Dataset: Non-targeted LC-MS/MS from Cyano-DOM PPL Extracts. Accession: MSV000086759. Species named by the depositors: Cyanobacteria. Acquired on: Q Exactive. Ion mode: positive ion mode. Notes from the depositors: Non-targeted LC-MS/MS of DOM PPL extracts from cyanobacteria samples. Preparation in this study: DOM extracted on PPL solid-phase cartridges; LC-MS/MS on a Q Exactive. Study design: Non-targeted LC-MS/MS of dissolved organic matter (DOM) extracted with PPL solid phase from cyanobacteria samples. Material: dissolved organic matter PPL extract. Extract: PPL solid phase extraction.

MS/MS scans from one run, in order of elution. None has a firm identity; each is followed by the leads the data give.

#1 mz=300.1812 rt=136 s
strong (>30%): 300.1808 [C15H26NO5+ precursor]
medium (5-30%): 116.1072 [C6H14NO+] 98.0967 [C6H12N+] 172.1331 [C9H18NO2+] 105.0702 [C8H9+] 134.1173 [C6H16NO2+]
weak (<5%): 132.1018 [C6H14NO2+] 282.1735 151.0752 [C9H11O2+] 114.0915 [C6H12NO+] 282.0620 144.1018 [C7H14NO2+] 282.1029 282.1398 58.0654 [C3H8N+] 236.0549 183.1133 124.0759 [C7H10NO+]
Call: Ion formula probably C15H26NO5+. Confidence 0.84.

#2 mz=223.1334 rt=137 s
strong (>30%): 123.0805 [C8H11O+] 101.0600 [C5H9O2+]
medium (5-30%): 205.0963 59.0493 [C3H7O+] 205.0603
Call: Ion formula probably C13H19O3+. The call may need more than this one scan. Confidence 0.76.

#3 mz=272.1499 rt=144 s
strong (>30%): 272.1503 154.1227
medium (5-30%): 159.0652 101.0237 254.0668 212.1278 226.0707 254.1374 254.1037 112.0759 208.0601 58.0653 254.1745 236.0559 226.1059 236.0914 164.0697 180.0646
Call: Losses from the precursor: C2H4O2 to 212.1278. Tentative formulas, best first: C13H22NO5+ (score 0.83, explains 43%). The first would be C13H21NO5 as [M+H]+. If C13H22NO5+: main product ions: 212.1278 C11H18NO3+, 159.0652 C7H11O4+, 154.1227 C9H16NO+, 112.0759 C6H10NO+, 101.0237 C4H5O3+, 58.0653 C3H8N+.

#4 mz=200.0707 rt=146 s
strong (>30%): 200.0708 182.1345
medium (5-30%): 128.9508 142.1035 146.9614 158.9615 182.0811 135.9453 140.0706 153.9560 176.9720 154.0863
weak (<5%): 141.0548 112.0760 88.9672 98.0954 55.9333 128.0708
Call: No confident match or formula.

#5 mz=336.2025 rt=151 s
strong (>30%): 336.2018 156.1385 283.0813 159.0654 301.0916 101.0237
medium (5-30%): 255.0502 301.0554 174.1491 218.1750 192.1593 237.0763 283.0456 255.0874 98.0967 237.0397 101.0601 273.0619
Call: Losses from the precursor: C6H10O5 to 174.1491, C6H12O6 to 156.1385. Small ions: 174.1491 C9H20NO2+, 156.1385 C9H18NO+, 101.0601 C5H9O2+, 101.0237 C4H5O3+, 98.0967 C6H12N+.

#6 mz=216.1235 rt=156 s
strong (>30%): 216.1227 [C10H18NO4+ precursor] 170.0810 [C8H12NO3+] 198.0760 101.0601 [C5H9O2+]
medium (5-30%): 198.1123 [C10H16NO3+] 97.0651 [C6H9O+] 98.0968 [C6H12N+] 116.1073 [C6H14NO+] 139.0754 [C8H11O2+] 154.1225 [C9H16NO+] 152.0704 [C8H10NO2+] 156.1384 111.0807 [C7H11O+] 156.0655 [C7H10NO3+] 170.1175 [C9H16NO2+] 156.1019 [C8H14NO2+] 142.0865 [C7H12NO2+] 166.0861 [C9H12NO2+]
Call: C10H18NO4+; most likely C10H17NO4 as [M+H]+. No structure assigned. Confidence 0.86.

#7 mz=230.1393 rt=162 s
strong (>30%): 230.1377 [C11H20NO4+ precursor] 101.0601 [C5H9O2+] 212.0918 98.0968 [C6H12N+]
medium (5-30%): 170.0811 [C8H12NO3+] 81.0700 [C6H9+] 184.0968 [C9H14NO3+] 212.1268 170.1176 [C9H16NO2+] 213.0755 195.0650 156.1020 [C8H14NO2+] 166.0859 [C9H12NO2+] 194.0804 167.0703 [C9H11O3+] 128.0707 [C6H10NO2+] 198.0762 212.1638
Call: C11H20NO4+; most likely C11H19NO4 as [M+H]+. No structure assigned. Confidence 0.77.

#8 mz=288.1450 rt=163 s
strong (>30%): 271.0818 253.0711 253.1074 [C13H17O5+] 225.0761 [C11H13O5+] 235.0966 [C13H15O4+] 207.0655 [C11H11O4+] 271.1177 [C13H19O6+] 235.0608 270.0979 179.0700 [C10H11O3+]
medium (5-30%): 252.0877 217.0864 [C13H13O3+] 224.0925 [C11H14NO4+] 58.0653 [C3H8N+] 270.1680 207.1011 [C12H15O3+] 72.0809 [C4H10N+] 270.1131
Call: Ion formula probably C13H22NO6+. A better scan would help confirm this. Confidence 0.80.

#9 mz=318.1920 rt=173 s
strong (>30%): 118.0864 [C5H12NO2+] 123.1169 [C9H15+] 200.1643 [C11H22NO2+] 283.0821
medium (5-30%): 301.0925 237.0762 255.0862 265.0713 318.1919 [C15H28NO6+ precursor] 283.1179 102.0917 [C5H12NO+] 265.1075 219.0655 116.1073 [C6H14NO+] 191.0701 209.0805 81.0700 [C6H9+] 174.1488 [C9H20NO2+]
Call: Ion formula probably C15H28NO6+. Confidence 0.57.

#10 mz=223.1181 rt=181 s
strong (>30%): 117.0548 [C5H9O3+]
medium (5-30%): 59.0494 [C3H7O+] 177.0904 89.0599 [C4H9O2+] 163.0753 135.0805 87.0442 [C4H7O2+] 205.0862 149.0962 163.1119 177.0544
weak (<5%): 107.0857 [C8H11+] 205.1006 159.0805 103.0758 [C5H11O2+] 149.0600 109.0650 [C7H9O+] 181.0847
Call: Ion formula probably C9H19O6+. Another ion of the same compound would help confirm this. Confidence 0.70.

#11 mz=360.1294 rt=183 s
strong (>30%): 325.0923 [C15H17O8+] 116.0531 279.0869 [C14H15O6+] 307.0818 [C15H15O7+] 297.0977 [C14H17O7+] 343.1030 [C15H19O9+] 325.1289 307.1183
medium (5-30%): 261.0762 [C14H13O5+] 233.0800 [C13H13O4+] 279.1229 150.0409 251.0919 [C13H15O5+] 289.1074 261.1124 88.0218 360.1280 [C15H22NO9+ precursor] 237.0761 [C12H13O5+]
Call: Ion formula probably C15H22NO9+. Confidence 0.84.
Chance of each structure for C15H18O9 [M+NH4]+: 0.10 CC(C)(C)C1(O)CC2OC(=O)CC23C(=O)OC2(O)OC(=O)C(O)C231; 0.90 not listed

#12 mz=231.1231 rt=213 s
strong (>30%): 171.0844 149.0961 [C10H13O+] 83.0856 [C6H11+] 189.0943 177.0908 [C11H13O2+] 113.0599 [C6H9O2+] 111.0807 [C7H11O+] 195.1017 [C11H15O3+] 129.0910 [C7H13O2+] 103.0393 [C4H7O3+] 175.0967 [C8H15O4+] 213.1122 [C11H17O4+]
medium (5-30%): 170.0809 157.0861 [C8H13O3+] 109.0651 [C7H9O+] 97.0651 [C6H9O+] 99.1001 231.1203 [C11H19O5+ precursor]
Call: Ion formula probably C11H19O5+. Confidence 0.69.

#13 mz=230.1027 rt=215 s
strong (>30%): 170.0809 [C8H12NO3+] 188.0916 [C8H14NO4+]
medium (5-30%): 98.0967 124.0752 81.0700 [C6H9+]
Call: Ion formula probably C10H16NO5+. Another ion of the same compound would help confirm this. Confidence 0.88.

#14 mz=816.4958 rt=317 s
strong (>30%): 121.0650 [C8H9O+] 89.0599 [C4H9O2+] 133.0859 [C6H13O3+] 165.0908 [C10H13O2+]
medium (5-30%): 87.0443 [C4H7O2+] 93.0702 [C7H9+] 177.1116 [C8H17O4+] 147.0806 [C10H11O+] 209.1174 [C12H17O3+] 816.4953 [C38H74NO17+ precursor] 131.0703 [C6H11O3+] 91.0543 [C7H7+] 117.0915 [C6H13O2+]
weak (<5%): 135.0801 [C9H11O+] 149.0957 [C10H13O+]
Call: C38H74NO17+; most likely C38H70O17 as [M+NH4]+. No structure assigned. Confidence 0.76.
Chance of each structure for C38H70O17 [M+NH4]+: 0.21 OCCOCCOCCOCCOCCOCCOCCOCCOCCOCCOCCOCCOCCOCCOCCOCCOc1ccccc1 (in silico); 0.79 not listed

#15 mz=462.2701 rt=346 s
strong (>30%): 97.0651 [C6H9O+] 99.0444 [C5H7O2+] 123.0805 [C8H11O+] 74.0965 [C4H12N+] 113.0599 [C6H9O2+] 115.0756 [C6H11O2+] 111.0807 [C7H11O+]
medium (5-30%): 101.0601 [C5H9O2+] 109.0650 [C7H9O+] 95.0858 [C7H11+] 125.0597 [C7H9O2+] 130.1590 [C8H20N+] 137.0962 [C9H13O+] 169.0860 [C9H13O3+] 157.0861 [C8H13O3+] 111.0444 [C6H7O2+] 139.0753 [C8H11O2+] 87.0444 [C4H7O2+]
Call: Ion formula probably C22H40NO9+. Another ion of the same compound would help confirm this. Confidence 0.65.
